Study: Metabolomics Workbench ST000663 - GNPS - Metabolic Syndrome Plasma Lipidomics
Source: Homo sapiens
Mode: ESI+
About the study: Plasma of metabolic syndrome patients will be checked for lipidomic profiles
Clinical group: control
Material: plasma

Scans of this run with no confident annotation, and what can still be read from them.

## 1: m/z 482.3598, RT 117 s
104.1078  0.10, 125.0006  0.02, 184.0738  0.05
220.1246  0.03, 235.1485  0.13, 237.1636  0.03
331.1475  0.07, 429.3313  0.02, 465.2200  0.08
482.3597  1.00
The ion is C24H53NO6P+.

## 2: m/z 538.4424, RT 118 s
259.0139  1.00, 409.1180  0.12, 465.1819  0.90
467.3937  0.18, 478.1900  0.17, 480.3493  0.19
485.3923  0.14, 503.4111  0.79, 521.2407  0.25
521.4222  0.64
C32H60NO5+; most likely C32H56O5 as [M+NH4]+. No structure assigned. Much of the strong signal is not assigned to this ion.

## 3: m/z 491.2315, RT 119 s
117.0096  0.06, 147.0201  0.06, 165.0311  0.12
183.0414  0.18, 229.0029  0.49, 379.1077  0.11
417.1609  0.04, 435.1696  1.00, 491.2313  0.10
Ion formula probably C23H41O7P2+. Class: Benzene and substituted derivatives.
Peaks: 147.0201 C5H8O3P+ | 165.0311 C5H10O4P+ | 229.0029 C5H11O6P2+ | 379.1077 C15H25O7P2+ | 417.1609 C19H31O6P2+ | 435.1696 C19H33O7P2+ | 491.2313 precursor

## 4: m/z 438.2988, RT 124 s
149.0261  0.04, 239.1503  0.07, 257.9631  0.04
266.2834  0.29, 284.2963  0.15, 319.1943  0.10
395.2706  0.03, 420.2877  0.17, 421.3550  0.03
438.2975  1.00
Probably LPE O-16:1, C21H44NO6P, as [M+H]+.
Peaks: 266.2834 C18H36N+ | 284.2963 C18H38NO+ | 420.2877 C21H43NO5P+ | 438.2975 precursor

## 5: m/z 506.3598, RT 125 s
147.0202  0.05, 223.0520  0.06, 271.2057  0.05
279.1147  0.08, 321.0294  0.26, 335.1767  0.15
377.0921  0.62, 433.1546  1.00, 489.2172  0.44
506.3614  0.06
Ion formula probably C26H53NO6P+. Much of the strong signal is not assigned to this ion.

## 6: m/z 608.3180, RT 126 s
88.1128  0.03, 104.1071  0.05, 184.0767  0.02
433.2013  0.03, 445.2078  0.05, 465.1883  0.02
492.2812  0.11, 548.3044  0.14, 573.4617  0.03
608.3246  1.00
Low-mass fragments fit 104.1071 C5H14NO+, 88.1128 C5H14N+. Often a marker: 104.1071 (choline); isomers are possible. Tentative formulas, best first: C28H51NO11P+ (78% of fragment height). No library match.

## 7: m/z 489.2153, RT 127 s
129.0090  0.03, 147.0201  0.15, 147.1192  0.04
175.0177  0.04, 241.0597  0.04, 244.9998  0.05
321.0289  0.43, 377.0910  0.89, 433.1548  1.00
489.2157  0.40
Ion formula probably C23H39O7P2+. This ion alone may not settle the call.
Peaks: 147.0201 C5H8O3P+ | 321.0289 C11H15O7P2+ | 377.0910 C15H23O7P2+ | 433.1548 C19H31O7P2+ | 489.2157 precursor

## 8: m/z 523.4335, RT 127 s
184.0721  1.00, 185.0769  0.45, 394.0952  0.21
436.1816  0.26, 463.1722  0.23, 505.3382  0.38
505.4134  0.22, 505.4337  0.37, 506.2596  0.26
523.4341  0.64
No confident formula. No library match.

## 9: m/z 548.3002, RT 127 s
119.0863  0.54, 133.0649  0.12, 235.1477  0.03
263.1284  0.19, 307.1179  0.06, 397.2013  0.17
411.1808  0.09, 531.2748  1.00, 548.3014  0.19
C33H42NO6+; most likely C33H38O6 as [M+NH4]+. No structure assigned.
Peaks: 119.0863 C9H11+ | 133.0649 C9H9O+ | 263.1284 C15H19O4+ | 307.1179 C16H19O6+ | 397.2013 C24H29O5+ | 411.1808 C24H27O6+ | 531.2748 C33H39O6+ | 548.3014 precursor

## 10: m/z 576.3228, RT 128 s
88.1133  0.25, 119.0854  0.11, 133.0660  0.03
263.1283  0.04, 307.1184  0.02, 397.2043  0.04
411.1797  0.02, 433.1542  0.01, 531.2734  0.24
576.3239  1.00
Low-mass fragments fit 119.0854 C9H11+, 88.1133 C5H14N+. No confident formula. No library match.

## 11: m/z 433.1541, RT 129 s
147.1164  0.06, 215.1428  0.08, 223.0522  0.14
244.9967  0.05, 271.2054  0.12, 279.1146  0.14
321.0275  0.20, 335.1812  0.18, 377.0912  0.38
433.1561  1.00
Losses from the precursor: C4H8 to 377.0912. Low-mass fragments fit 147.1164 C11H15+. No confident formula. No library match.

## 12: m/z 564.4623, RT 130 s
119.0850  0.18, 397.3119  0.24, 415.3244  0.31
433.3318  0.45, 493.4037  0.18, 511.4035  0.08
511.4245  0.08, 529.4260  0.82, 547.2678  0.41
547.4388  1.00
Losses from the precursor: NH3 to 547.4388, H2O + NH3 to 529.4260. Low-mass fragments fit 119.0850 C9H11+. No confident formula. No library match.

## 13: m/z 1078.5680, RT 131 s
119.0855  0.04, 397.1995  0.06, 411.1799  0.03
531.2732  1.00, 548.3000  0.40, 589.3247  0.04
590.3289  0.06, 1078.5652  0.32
Ion formula probably C66H80NO12+. This ion alone may not settle the call. Much of the strong signal is not assigned to this ion.

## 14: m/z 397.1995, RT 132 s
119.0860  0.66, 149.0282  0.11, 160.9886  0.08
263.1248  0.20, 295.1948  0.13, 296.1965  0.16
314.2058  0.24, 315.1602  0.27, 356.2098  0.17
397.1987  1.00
Ion formula probably C24H29O5+. This spectrum alone may not be enough to confirm it.

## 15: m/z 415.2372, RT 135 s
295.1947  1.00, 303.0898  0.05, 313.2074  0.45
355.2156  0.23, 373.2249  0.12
Losses from the precursor: C2H4O2 to 355.2156. Tentative formulas, best first: C19H35N4O4S+ (88% of fragment height). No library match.

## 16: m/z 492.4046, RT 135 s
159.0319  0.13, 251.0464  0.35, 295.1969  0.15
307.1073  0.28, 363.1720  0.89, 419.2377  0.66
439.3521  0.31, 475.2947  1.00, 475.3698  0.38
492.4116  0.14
Ion formula probably C30H54NO4+. This spectrum alone may not be enough to confirm it. Much of the strong signal is not assigned to this ion.

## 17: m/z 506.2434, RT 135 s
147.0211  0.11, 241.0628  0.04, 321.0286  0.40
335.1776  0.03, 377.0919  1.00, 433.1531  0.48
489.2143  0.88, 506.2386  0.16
C23H42NO7P2+; most likely C23H38O7P2 as [M+NH4]+. No structure assigned.
Possible structures for C23H38O7P2 [M+NH4]+ (probability): CC(C)(C)c1cc(C(C)(C)C)c(OP2OCC3(CO2)COP(=O)(O)OC3)c(C(C)(C)C)c1 (in silico) 0.18 | other 0.82
Peaks: 147.0211 C5H8O3P+ | 241.0628 C11H14O4P+ | 321.0286 C11H15O7P2+ | 377.0919 C15H23O7P2+ | 433.1531 C19H31O7P2+ | 489.2143 C23H39O7P2+ | 506.2386 precursor

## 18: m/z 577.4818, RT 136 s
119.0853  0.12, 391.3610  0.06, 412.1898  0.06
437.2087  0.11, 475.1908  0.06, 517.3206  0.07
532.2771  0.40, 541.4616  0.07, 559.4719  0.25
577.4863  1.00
Ion formula probably C36H65O5+.

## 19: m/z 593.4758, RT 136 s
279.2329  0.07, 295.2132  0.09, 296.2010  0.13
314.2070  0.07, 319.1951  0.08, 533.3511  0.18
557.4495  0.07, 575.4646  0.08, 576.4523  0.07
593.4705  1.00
Losses from the precursor: NH3 to 576.4523, H2O to 575.4646. No confident formula. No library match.

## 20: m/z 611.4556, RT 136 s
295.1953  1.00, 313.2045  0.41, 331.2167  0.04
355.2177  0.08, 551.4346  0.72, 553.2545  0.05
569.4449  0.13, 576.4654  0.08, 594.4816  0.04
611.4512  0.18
Losses from the precursor: C2H2O to 569.4449, C2H4O2 to 551.4346. No confident formula. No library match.

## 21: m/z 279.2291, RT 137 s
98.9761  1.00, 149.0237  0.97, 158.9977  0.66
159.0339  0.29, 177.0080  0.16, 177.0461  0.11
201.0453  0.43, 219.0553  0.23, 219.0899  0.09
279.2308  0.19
Ion formula probably C16H32NaO2+. This ion alone may not settle the call. Much of the strong signal is not assigned to this ion.

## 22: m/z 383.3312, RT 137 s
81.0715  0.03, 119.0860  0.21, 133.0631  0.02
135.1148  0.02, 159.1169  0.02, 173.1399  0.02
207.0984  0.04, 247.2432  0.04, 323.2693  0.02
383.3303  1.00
Ion formula probably C27H43O+. This spectrum alone may not be enough to confirm it.
Peaks: 119.0860 C9H11+ | 159.1169 C12H15+ | 247.2432 C18H31+ | 383.3303 precursor

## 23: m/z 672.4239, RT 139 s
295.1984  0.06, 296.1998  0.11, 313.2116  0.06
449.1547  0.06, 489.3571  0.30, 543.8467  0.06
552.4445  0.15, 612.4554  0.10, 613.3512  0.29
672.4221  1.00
A weak lead: PC 25:1;O, C33H64NO9P, [M+Na]+.
Peaks: 613.3512 C30H55NaO9P+ | 672.4221 precursor

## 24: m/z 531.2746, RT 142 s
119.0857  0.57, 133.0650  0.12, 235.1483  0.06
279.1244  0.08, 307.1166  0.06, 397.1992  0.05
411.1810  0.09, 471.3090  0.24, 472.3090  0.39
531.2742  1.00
Ion formula probably C33H39O6+. This ion alone may not settle the call.
Peaks: 119.0857 C9H11+ | 133.0650 C9H9O+ | 235.1483 C18H19+ | 279.1244 C15H19O5+ | 307.1166 C16H19O6+ | 397.1992 C24H29O5+ | 411.1810 C24H27O6+ | 531.2742 precursor

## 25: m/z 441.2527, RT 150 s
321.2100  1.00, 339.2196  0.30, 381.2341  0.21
Losses from the precursor: C2H4O2 to 381.2341. Tentative formulas, best first: C20H43O6P2+ (100% of fragment height); C29H33N2O2+ (94% of fragment height); C21H37N4O4S+ (100% of fragment height). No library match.

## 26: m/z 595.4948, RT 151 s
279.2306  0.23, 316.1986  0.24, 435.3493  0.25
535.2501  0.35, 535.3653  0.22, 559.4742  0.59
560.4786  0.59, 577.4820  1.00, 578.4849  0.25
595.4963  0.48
C36H67O6+; most likely C36H66O6 as [M+H]+. No structure assigned.
Possible structures for C36H66O6 [M+H]+ (probability): CCCCCCC(O)CC=CCCCCCCC(C(=O)O)C(=CCC(O)CCCCCC)CCCCCCCC(=O)O 0.17 | CCCCCCC(O)CC=CCCCCCCC(C(=O)O)C(=CCCCCCCCCO)CCCCCCCC(=O)O 0.08 | CCCCCCC1C=CC(CCCCCCCC(=O)O)C(C(O)C(O)CCCCCCCC(=O)O)C1CCCCCC (in silico) 0.03 | other 0.72
Peaks: 279.2306 C18H31O2+ | 435.3493 C27H47O4+ | 559.4742 C36H63O4+ | 560.4786 C36H64O4+• | 577.4820 C36H65O5+ | 595.4963 precursor

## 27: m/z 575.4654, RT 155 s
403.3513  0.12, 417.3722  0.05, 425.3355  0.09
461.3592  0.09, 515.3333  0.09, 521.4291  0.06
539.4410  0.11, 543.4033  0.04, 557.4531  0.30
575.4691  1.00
Ion formula probably C36H63O5+. A better scan would help confirm this.

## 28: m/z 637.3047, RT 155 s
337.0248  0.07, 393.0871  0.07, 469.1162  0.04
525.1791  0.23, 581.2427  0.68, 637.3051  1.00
Ion formula probably C33H51O8P2+. This ion alone may not settle the call.
Peaks: 393.0871 C15H23O8P2+ | 469.1162 C21H27O8P2+ | 525.1791 C25H35O8P2+ | 581.2427 C29H43O8P2+ | 637.3051 precursor

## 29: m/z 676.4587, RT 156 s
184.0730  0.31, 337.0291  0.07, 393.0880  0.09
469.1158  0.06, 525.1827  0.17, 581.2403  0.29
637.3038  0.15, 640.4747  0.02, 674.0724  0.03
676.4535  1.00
Ion formula probably C35H67NO9P+.

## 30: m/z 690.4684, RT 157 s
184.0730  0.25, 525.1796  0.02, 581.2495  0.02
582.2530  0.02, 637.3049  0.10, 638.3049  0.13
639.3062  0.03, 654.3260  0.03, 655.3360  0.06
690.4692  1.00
Ion formula probably C36H69NO9P+.

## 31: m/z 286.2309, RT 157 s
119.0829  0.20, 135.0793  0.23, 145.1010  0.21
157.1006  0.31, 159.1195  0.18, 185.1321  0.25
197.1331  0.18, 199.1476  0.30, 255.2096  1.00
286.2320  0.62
No confident formula. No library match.

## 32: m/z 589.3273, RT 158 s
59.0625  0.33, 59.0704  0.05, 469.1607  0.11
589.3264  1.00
Ion formula probably C35H45N2O6+. This ion alone may not settle the call.

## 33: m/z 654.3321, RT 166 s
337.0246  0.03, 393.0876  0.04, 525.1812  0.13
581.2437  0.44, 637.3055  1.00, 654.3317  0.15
Ion formula probably C33H54NO8P2+.
Possible structures for C33H50O8P2 [M+NH4]+ (probability): CC(C)(C)c1ccc(OP2(=O)OCC3(CO2)COP(=O)(Oc2ccc(C(C)(C)C)cc2C(C)(C)C)OC3)c(C(C)(C)C)c1 0.38 | other 0.62
Peaks: 525.1812 C25H35O8P2+ | 581.2437 C29H43O8P2+ | 637.3055 C33H51O8P2+ | 654.3317 precursor

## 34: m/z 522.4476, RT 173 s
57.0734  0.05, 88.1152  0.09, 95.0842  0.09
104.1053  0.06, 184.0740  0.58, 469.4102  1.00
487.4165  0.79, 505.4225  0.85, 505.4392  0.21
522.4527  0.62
Losses from the precursor: NH3 to 505.4225. Tentative formulas, best first: C32H60NO4+ (71% of fragment height). Under C32H60NO4+: main product ions: 505.4225 C32H57O4+, 487.4165 C32H55O3+. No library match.
